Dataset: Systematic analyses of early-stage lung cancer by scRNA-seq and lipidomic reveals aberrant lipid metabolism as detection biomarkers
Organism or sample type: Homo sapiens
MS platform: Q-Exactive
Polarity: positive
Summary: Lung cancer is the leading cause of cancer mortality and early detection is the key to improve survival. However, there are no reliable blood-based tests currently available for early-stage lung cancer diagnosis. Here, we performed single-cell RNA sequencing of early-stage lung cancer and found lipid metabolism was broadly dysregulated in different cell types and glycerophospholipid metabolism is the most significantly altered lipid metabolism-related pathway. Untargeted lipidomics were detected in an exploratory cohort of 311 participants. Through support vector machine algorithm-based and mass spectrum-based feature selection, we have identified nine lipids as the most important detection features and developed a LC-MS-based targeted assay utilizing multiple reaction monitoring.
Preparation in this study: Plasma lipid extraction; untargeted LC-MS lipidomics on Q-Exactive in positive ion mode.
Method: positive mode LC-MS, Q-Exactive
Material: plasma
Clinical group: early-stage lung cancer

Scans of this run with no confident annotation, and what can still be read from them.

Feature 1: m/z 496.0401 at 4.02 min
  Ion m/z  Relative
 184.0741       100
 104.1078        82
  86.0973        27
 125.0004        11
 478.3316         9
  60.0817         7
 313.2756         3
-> Small ions: 104.1078 C5H14NO+, 86.0973 C5H12N+, 60.0817 C3H10N+. Formula: undetermined. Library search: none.

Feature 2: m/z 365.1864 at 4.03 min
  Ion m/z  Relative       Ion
 365.1867       100 C22H25N2O3+ precursor
  88.1130        26 C5H14N+
  57.0708         3   C4H9+
  91.9306         3
 101.0035         2
 162.0841         2
-> C22H25N2O3+; most likely C22H24N2O3 as [M+H]+. No structure assigned.
Structure candidates for C22H24N2O3 [M+H]+, most likely first: 12% CCCCN(C)C(=O)Nc1cccc(C#Cc2cccc(C(=O)OC)c2)c1 | 3% tribuzone, CC(C)(C)C(=O)CCC1C(=O)N(c2ccccc2)N(c2ccccc2)C1=O | 85% not listed

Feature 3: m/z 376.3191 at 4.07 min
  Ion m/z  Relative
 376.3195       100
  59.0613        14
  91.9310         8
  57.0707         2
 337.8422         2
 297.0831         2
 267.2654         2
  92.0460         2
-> Small ions: 59.0613 C2H7N2+, 57.0707 C4H9+. Formula: undetermined. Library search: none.

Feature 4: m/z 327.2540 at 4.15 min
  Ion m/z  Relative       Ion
  57.0709       100   C4H9+
 327.2541        72 C19H35O4+ precursor
 127.1124        57 C8H15O+
 109.1018        26  C8H13+
  91.9322         8
  67.0551         7   C5H7+
 183.0668         7
-> Tentative composition C19H35O4+.

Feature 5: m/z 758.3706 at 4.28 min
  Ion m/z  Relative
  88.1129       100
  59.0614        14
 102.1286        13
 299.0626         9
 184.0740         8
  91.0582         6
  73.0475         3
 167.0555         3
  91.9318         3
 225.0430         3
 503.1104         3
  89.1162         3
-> Small ions: 102.1286 C6H16N+, 88.1129 C5H14N+, 59.0614 C2H7N2+. Formula: undetermined. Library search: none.

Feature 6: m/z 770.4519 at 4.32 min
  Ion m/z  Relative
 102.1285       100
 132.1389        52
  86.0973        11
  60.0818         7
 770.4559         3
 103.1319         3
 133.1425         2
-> Small ions: 132.1389 C7H18NO+, 102.1285 C6H16N+, 86.0973 C5H12N+, 60.0818 C3H10N+. Formula: undetermined. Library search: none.

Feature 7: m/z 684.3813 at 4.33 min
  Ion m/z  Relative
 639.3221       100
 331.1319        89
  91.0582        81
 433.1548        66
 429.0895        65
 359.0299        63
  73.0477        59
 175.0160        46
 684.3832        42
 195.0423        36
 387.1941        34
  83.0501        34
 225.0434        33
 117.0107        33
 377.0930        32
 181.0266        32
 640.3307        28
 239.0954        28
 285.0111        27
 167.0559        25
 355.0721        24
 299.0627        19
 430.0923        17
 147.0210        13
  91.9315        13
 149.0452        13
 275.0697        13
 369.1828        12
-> Formula: undetermined. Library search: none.

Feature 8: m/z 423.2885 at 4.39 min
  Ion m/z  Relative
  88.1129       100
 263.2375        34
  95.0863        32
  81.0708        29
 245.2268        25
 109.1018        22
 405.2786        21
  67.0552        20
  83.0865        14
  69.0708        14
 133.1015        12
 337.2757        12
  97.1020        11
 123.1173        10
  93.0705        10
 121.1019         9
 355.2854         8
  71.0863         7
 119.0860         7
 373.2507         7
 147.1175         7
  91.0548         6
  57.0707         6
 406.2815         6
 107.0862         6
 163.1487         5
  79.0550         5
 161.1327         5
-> Losses from the precursor: H2O to 405.2786. Small ions: 147.1175 C11H15+, 123.1173 C9H15+, 121.1019 C9H13+, 119.0860 C9H11+, 109.1018 C8H13+, 107.0862 C8H11+, 97.1020 C7H13+, 95.0863 C7H11+, 93.0705 C7H9+, 91.0548 C7H7+, 88.1129 C5H14N+, 83.0865 C6H11+, 81.0708 C6H9+, 79.0550 C6H7+, 71.0863 C5H11+, 69.0708 C5H9+, 67.0552 C5H7+, 57.0707 C4H9+. Ranked ion formulas (unconfirmed): C23H39N2O5+, score 0.36. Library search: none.

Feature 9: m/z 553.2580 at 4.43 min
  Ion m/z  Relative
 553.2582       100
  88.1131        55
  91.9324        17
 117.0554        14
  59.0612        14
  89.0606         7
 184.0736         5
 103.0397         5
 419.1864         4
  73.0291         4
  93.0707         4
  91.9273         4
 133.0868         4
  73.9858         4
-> Small ions: 117.0554 C5H9O3+, 103.0397 C4H7O3+, 93.0707 C7H9+, 89.0606 C4H9O2+, 88.1131 C5H14N+, 73.0291 C3H5O2+, 59.0612 C2H7N2+. Formula: undetermined. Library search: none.

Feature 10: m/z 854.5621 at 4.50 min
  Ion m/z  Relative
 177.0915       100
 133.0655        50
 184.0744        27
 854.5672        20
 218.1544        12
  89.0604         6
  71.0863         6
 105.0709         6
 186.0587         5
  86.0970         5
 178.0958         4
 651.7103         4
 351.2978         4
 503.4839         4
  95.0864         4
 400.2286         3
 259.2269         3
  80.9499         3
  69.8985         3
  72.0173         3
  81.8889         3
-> Small ions: 105.0709 C8H9+, 89.0604 C4H9O2+, 86.0970 C5H12N+, 71.0863 C5H11+. Formula: undetermined. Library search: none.

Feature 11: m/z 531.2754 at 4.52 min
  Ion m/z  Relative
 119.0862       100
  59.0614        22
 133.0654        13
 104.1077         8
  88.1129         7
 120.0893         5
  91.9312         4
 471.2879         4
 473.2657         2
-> Small ions: 119.0862 C9H11+, 104.1077 C5H14NO+, 88.1129 C5H14N+, 59.0614 C2H7N2+. Formula: undetermined. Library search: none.

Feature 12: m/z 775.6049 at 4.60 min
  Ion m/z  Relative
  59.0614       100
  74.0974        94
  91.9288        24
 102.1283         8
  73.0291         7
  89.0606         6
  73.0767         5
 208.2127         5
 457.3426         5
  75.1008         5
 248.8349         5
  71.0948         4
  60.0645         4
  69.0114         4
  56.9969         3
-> Small ions: 102.1283 C6H16N+, 89.0606 C4H9O2+, 74.0974 C4H12N+, 73.0767 C3H9N2+, 73.0291 C3H5O2+, 59.0614 C2H7N2+. Formula: undetermined. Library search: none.

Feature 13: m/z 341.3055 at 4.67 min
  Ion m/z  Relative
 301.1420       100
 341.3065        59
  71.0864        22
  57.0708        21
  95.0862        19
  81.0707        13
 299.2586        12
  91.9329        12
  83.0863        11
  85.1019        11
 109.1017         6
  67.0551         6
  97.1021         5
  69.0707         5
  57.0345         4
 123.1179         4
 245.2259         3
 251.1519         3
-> Composition C21H41O3+; not identified further.

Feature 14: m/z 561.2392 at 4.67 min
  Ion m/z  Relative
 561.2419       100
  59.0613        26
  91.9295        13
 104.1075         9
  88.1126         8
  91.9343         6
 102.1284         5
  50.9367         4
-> Small ions: 104.1075 C5H14NO+, 102.1284 C6H16N+, 88.1126 C5H14N+, 59.0613 C2H7N2+. Formula: undetermined. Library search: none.

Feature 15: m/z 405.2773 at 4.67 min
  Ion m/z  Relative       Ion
 139.0160       100 C3H8O4P+
  71.0865        53  C5H11+
  57.0709        45   C4H9+
  95.0863        40  C7H11+
  85.1021        33  C6H13+
  82.9901        25  H4O3P+
  81.0710        23   C6H9+
 267.2681        23 C18H35O+ (loss of C3H7O4P)
 405.2780        22 C21H42O5P+ precursor
 109.1018        21  C8H13+
  97.1019        20  C7H13+
  67.0550        19   C5H7+
  83.0863        19  C6H11+
  91.9303        15
  59.0612        14
 129.0187        13
  69.0707        13   C5H9+
 123.1174        13  C9H15+
 111.1176         7  C8H15+
 268.2739         5
 137.1323         4 C10H17+
 185.0827         4
 125.0513         3
  57.0345         3
  55.0551         3
-> Tentative composition C21H42O5P+.
Structure candidates for C21H41O5P [M+H]+, most likely first: 17% CCCCCCCCCCCCCCCCCC(=O)OCC1COP(O)O1 (in silico) | 83% not listed

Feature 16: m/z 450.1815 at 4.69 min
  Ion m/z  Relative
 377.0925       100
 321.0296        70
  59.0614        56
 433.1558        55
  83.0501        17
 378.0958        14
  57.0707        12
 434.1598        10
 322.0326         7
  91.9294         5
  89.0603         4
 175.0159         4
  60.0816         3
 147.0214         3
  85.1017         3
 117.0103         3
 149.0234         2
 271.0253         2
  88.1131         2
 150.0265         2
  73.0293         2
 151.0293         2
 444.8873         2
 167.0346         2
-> Losses from the precursor: NH3 to 433.1558. Small ions: 59.0614 C2H7N2+, 57.0707 C4H9+. Ranked ion formulas (unconfirmed): C26H25N3NaO3+, score 0.10. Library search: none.

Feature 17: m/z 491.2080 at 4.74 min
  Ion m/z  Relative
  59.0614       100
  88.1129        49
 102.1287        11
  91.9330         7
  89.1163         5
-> Small ions: 102.1287 C6H16N+, 88.1129 C5H14N+, 59.0614 C2H7N2+. Formula: undetermined. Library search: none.

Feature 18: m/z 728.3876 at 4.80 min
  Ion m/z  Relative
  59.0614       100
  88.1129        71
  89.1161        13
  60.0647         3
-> Small ions: 88.1129 C5H14N+, 59.0614 C2H7N2+. Formula: undetermined. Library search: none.

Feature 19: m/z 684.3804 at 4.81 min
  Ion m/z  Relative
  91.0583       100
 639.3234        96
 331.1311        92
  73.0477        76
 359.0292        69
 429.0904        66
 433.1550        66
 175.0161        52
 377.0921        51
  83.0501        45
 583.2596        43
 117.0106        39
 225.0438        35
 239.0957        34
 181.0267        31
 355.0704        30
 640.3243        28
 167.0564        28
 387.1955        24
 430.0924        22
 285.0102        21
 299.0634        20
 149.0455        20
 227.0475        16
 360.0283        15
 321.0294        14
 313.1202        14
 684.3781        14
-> Losses from the precursor: C2H7N to 639.3234. Formula: undetermined. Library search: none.
